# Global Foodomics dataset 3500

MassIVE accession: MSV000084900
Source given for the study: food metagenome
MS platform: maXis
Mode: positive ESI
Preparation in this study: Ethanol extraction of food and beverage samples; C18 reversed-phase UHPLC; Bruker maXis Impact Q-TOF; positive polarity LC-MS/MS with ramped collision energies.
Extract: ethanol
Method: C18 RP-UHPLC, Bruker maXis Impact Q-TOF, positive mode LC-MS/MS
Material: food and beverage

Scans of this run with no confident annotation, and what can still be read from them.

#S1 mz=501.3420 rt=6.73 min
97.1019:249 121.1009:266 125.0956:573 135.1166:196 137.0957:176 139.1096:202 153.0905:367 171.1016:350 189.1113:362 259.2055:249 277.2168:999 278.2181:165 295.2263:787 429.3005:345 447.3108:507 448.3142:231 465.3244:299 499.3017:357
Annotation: Best ion formula, uncertain: C27H49O8+. (p = 0.54).
Peak assignments: 447.3108: C27H43O5+ (loss of 3 H2O); 429.3005: C27H41O4+ (loss of H8O4); 295.2263: C18H31O3+; 277.2168: C18H29O2+; 259.2055: C18H27O+; 189.1113: C9H17O4+; 171.1016: C9H15O3+; 153.0905: C9H13O2+; 137.0957: C9H13O+; 135.1166: C10H15+; 125.0956: C8H13O+; 121.1009: C9H13+; 97.1019: C7H13+
Possible structures for C27H48O8 [M+H]+ (probability): CC(CO)CCCC(C)C1C(O)C(O)C2C1(C)CCC1C3(C)CCC(O)C(O)C3C(O)C(O)C12O 0.38; not listed 0.62

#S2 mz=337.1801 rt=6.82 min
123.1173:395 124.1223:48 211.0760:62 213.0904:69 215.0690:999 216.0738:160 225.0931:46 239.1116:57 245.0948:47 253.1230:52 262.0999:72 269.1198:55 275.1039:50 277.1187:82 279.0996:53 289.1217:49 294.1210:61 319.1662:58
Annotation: Best ion formula, uncertain: C22H25O3+. This scan alone may not settle the call.

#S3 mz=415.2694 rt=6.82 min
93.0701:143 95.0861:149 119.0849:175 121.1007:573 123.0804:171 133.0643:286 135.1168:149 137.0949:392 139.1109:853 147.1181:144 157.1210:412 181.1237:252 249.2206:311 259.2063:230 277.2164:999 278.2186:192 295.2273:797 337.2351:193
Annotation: Best ion formula, uncertain: C22H39O7+. (p = 0.80).
Peak assignments: 295.2273: C18H31O3+; 277.2164: C18H29O2+; 249.2206: C17H29O+; 139.1109: C9H15O+; 135.1168: C10H15+; 133.0643: C9H9O+; 123.0804: C8H11O+; 121.1007: C9H13+; 119.0849: C9H11+; 95.0861: C7H11+; 93.0701: C7H9+
Possible structures for C22H38O7 [M+H]+ (probability): CC(=O)CC(=O)OC(CC(O)CC(C)(C)C)CC1CC(CC(O)C(C)C)OC1=O 0.16; CC(=O)OCC1OC(OC2C(COC(C)=O)OC(C)C(C)C2C)C(C)C(C)C1C 0.04; not listed 0.80
